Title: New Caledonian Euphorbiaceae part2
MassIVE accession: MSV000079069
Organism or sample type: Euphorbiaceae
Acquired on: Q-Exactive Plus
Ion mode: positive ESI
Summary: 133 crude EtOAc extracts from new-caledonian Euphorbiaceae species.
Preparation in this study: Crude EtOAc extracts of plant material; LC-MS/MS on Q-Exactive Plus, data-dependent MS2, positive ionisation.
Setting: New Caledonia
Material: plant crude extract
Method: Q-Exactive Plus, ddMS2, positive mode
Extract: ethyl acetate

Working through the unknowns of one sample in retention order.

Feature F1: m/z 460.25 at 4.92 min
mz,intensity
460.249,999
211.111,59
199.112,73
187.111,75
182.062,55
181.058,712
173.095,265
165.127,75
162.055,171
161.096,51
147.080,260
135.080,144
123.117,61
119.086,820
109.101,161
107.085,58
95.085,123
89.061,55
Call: Small ions: 165.127 C11H17O+, 161.096 C11H13O+, 123.117 C9H15+, 119.086 C9H11+, 109.101 C8H13+, 107.085 C8H11+, 95.085 C7H11+.

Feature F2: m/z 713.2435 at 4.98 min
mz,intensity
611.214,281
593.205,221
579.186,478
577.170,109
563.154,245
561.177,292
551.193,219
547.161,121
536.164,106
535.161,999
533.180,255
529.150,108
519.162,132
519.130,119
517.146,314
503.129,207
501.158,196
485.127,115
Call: Unknown.

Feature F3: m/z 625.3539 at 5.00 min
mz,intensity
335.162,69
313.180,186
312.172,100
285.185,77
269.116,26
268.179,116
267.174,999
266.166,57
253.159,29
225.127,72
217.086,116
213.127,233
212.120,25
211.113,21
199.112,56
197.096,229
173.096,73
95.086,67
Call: Small ions: 95.086 C7H11+.

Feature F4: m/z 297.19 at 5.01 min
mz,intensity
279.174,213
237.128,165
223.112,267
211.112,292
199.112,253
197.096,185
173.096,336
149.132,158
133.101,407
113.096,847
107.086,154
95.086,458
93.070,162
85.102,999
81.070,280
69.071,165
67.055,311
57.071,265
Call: Small ions: 149.132 C11H17+, 133.101 C10H13+, 113.096 C7H13O+, 107.086 C8H11+, 95.086 C7H11+, 93.070 C7H9+, 85.102 C6H13+, 81.070 C6H9+, 69.071 C5H9+, 67.055 C5H7+.

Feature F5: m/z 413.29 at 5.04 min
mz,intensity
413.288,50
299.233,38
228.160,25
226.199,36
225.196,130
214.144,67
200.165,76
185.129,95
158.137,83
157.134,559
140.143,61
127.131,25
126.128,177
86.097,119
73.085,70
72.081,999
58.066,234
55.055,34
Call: Small ions: 157.134 C8H17N2O+, 140.143 C9H18N+, 126.128 C8H16N+, 86.097 C5H12N+, 72.081 C4H10N+.

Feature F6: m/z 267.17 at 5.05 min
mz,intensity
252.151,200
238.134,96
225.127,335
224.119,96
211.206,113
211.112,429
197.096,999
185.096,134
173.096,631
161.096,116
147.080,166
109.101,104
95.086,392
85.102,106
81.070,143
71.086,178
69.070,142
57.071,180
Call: Small ions: 109.101 C8H13+, 95.086 C7H11+, 85.102 C6H13+, 81.070 C6H9+, 71.086 C5H11+, 69.070 C5H9+, 57.071 C4H9+.

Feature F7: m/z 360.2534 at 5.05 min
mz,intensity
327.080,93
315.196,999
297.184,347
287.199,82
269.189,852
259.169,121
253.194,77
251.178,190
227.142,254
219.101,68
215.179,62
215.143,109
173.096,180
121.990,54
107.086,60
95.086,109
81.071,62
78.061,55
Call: Small ions: 107.086 C8H11+, 95.086 C7H11+, 81.071 C6H9+.

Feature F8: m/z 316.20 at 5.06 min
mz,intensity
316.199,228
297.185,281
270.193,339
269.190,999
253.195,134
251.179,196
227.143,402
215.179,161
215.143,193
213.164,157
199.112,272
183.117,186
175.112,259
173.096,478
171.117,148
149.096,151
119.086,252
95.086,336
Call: Small ions: 171.117 C13H15+, 149.096 C10H13O+, 119.086 C9H11+, 95.086 C7H11+.

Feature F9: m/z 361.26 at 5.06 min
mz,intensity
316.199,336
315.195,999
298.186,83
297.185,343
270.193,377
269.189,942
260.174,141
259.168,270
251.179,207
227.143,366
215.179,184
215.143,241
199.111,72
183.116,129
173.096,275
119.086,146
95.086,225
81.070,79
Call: Small ions: 119.086 C9H11+, 95.086 C7H11+, 81.070 C6H9+.

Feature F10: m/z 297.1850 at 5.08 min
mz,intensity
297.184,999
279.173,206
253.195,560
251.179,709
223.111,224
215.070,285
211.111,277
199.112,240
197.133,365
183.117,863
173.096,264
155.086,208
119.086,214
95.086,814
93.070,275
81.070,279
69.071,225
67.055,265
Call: Small ions: 155.086 C12H11+, 119.086 C9H11+, 95.086 C7H11+, 93.070 C7H9+, 81.070 C6H9+, 69.071 C5H9+, 67.055 C5H7+.

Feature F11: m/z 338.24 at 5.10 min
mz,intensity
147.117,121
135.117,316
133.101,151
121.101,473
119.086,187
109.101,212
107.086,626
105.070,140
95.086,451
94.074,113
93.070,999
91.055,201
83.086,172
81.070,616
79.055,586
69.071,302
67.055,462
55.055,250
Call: Ion formula probably C20H33O4+. What was isolated is the M+1 isotope of that ion.

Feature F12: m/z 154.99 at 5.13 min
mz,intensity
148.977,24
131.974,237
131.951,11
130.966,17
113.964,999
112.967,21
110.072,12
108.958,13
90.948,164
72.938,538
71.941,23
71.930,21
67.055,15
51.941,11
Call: Reads as inorganic or metal-containing ion.

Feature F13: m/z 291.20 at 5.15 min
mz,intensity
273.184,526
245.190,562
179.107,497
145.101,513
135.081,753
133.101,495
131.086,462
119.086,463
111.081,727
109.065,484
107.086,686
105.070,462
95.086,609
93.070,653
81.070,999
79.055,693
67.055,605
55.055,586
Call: Small ions: 81.070 C6H9+, 79.055 C6H7+, 67.055 C5H7+, 55.055 C4H7+.

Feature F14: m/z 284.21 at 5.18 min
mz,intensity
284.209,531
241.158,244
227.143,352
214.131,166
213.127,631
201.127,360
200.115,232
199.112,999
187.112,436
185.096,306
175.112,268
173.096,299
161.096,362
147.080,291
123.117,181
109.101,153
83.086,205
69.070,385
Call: Small ions: 123.117 C9H15+, 109.101 C8H13+, 83.086 C6H11+, 69.070 C5H9+.

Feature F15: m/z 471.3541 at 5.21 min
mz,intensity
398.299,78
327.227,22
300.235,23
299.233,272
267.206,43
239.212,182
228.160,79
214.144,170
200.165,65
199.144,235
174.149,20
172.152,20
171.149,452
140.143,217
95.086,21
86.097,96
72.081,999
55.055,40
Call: Small ions: 140.143 C9H18N+, 86.097 C5H12N+, 72.081 C4H10N+.

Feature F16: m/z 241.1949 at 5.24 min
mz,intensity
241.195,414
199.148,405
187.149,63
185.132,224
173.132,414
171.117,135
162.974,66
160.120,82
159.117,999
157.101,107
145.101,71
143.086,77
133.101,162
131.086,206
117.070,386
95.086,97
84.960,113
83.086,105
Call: Small ions: 173.132 C13H17+, 171.117 C13H15+, 159.117 C12H15+, 157.101 C12H13+, 145.101 C11H13+, 143.086 C11H11+, 133.101 C10H13+, 131.086 C10H11+, 117.070 C9H9+, 95.086 C7H11+, 83.086 C6H11+.

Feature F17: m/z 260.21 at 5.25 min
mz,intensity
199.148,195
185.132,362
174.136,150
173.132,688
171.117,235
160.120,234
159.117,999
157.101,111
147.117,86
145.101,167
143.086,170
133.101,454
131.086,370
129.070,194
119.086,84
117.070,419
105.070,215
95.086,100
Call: Ion formula C18H27O+; adduct and structure open. What was isolated is the M+1 isotope of that ion.

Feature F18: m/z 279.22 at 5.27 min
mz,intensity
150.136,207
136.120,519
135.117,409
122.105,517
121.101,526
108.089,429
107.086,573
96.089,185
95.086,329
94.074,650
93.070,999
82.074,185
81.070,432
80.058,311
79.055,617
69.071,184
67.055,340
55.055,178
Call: Small ions: 79.055 C6H7+, 69.071 C5H9+, 67.055 C5H7+.

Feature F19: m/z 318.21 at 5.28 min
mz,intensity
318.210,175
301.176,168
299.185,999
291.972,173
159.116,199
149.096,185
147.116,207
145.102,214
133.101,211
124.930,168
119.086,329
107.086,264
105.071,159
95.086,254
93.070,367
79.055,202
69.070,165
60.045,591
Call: Small ions: 107.086 C8H11+, 105.071 C8H9+, 95.086 C7H11+, 93.070 C7H9+, 79.055 C6H7+, 69.070 C5H9+.

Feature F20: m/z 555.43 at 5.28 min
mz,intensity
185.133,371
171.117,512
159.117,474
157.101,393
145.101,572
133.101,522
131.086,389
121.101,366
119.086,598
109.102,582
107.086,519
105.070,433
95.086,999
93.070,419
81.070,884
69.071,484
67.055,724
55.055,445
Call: Small ions: 171.117 C13H15+, 159.117 C12H15+, 157.101 C12H13+, 145.101 C11H13+, 133.101 C10H13+, 131.086 C10H11+, 121.101 C9H13+, 119.086 C9H11+, 109.102 C8H13+, 107.086 C8H11+, 105.070 C8H9+, 95.086 C7H11+, 93.070 C7H9+, 81.070 C6H9+, 69.071 C5H9+, 67.055 C5H7+.

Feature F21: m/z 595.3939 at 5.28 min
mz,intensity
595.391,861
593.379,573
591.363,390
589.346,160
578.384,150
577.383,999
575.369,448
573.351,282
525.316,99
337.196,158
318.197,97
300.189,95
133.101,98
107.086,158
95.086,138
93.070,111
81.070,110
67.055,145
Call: Small ions: 133.101 C10H13+, 107.086 C8H11+, 95.086 C7H11+, 93.070 C7H9+, 81.070 C6H9+, 67.055 C5H7+.

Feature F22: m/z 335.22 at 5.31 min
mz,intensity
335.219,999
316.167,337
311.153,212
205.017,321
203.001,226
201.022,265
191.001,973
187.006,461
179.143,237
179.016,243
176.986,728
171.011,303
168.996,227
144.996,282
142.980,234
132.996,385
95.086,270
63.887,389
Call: Small ions: 95.086 C7H11+.

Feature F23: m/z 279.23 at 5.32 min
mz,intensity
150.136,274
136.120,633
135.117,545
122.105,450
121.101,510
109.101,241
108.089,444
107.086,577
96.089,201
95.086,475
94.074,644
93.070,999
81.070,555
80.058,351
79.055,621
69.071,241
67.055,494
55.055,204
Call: Small ions: 135.117 C10H15+, 79.055 C6H7+, 69.071 C5H9+, 67.055 C5H7+.

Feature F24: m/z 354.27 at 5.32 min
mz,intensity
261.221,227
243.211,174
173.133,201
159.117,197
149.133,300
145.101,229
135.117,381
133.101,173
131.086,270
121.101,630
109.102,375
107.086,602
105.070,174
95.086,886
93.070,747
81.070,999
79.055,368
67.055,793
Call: Small ions: 149.133 C11H17+, 135.117 C10H15+, 133.101 C10H13+, 131.086 C10H11+, 121.101 C9H13+, 109.102 C8H13+, 107.086 C8H11+, 105.070 C8H9+, 95.086 C7H11+, 93.070 C7H9+, 81.070 C6H9+, 79.055 C6H7+, 67.055 C5H7+.

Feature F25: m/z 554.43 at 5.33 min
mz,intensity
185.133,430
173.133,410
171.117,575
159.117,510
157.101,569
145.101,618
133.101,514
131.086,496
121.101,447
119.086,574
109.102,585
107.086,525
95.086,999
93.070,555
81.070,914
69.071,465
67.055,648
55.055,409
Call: Small ions: 173.133 C13H17+, 171.117 C13H15+, 159.117 C12H15+, 157.101 C12H13+, 145.101 C11H13+, 133.101 C10H13+, 131.086 C10H11+, 121.101 C9H13+, 119.086 C9H11+, 109.102 C8H13+, 107.086 C8H11+, 95.086 C7H11+, 93.070 C7H9+, 81.070 C6H9+, 69.071 C5H9+, 67.055 C5H7+.
